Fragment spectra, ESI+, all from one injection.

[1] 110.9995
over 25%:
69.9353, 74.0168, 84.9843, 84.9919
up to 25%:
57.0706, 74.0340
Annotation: Tentative composition C6H4Cl+. This scan alone may not settle the call. Some main peaks are unassigned, so the spectrum may be mixed. Elutes at 486 s.

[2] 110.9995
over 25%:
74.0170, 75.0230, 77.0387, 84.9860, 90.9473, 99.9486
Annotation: Tentative composition C6H4Cl+. This scan alone may not settle the call. Some main peaks are unassigned, so the spectrum may be mixed. Elutes at 496 s.

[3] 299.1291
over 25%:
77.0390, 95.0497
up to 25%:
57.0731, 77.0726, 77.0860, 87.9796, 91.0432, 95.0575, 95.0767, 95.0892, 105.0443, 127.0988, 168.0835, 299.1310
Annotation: Ion formula C19H15N4+; adduct and structure open. Class: Azoles. This scan alone may not settle the call. Estimated probability 0.98. Elutes at 497 s.
Peak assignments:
  77.0390 C6H5+
  105.0443 C6H5N2+ (loss of C13H10N2)
  299.1310 precursor

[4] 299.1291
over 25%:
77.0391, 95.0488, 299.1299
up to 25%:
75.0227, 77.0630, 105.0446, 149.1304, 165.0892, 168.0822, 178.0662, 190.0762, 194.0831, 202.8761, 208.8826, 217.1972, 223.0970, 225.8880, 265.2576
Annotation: No confident match or formula. Elutes at 488 s.

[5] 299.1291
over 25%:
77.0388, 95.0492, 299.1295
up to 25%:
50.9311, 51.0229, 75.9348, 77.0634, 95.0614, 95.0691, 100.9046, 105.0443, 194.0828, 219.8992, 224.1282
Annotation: Tentative composition C19H15N4+. This spectrum alone may not be enough to confirm it. Estimated probability 0.72. Elutes at 486 s.
Possible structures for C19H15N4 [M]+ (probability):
  Triphenyltetrazolium, c1ccc(-c2nn(-c3ccccc3)[n+](-c3ccccc3)n2)cc1, p=0.44
  something else, p=0.56
Peak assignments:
  51.0229 C4H3+
  77.0388 C6H5+
  105.0443 C6H5N2+ (loss of C13H10N2)
  299.1295 precursor

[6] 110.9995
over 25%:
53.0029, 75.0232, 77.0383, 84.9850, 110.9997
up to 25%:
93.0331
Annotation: Losses from the precursor: HCl to 75.0232. Elutes at 494 s.

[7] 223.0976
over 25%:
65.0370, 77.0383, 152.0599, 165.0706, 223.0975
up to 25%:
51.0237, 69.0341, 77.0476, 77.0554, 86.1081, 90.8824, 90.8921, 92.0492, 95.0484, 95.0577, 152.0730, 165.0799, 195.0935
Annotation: Unknown. Elutes at 489 s.

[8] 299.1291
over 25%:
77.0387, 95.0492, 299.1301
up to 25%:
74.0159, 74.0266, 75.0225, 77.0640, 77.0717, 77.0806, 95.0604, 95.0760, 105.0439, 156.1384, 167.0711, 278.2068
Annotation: [M]+ of C19H15N4; best candidate, uncertain: Triphenyltetrazolium, c1ccc(-c2nn(-c3ccccc3)[n+](-c3ccccc3)n2)cc1. Estimated probability 0.66. Elutes at 494 s.
Possible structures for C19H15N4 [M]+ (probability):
  Triphenyltetrazolium, c1ccc(-c2nn(-c3ccccc3)[n+](-c3ccccc3)n2)cc1, p=0.66
  1,3,5-triphenyltetrazol-1-ium, c1ccc(-c2nn(-c3ccccc3)n[n+]2-c2ccccc2)cc1, p=0.03
  something else, p=0.31
Peak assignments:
  77.0387 C6H5+
  95.0604 C5H7N2+
  105.0439 C6H5N2+ (loss of C13H10N2)
  299.1301 precursor

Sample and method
Sample origin: Bacillus subtilis
MS platform: 6545 Q-TOF LC/MS
Preparation in this study: Culture extracts analysed by LC-MS/MS on an Agilent 6545 Q-TOF.
Strain: NCIB 3610
Dataset: Bacillus subtilis 3610 TTC induction preliminary results v1
Tags: Bacillus, Tetrazolium salt, Antagonism, Antimicrobial induction
Accession: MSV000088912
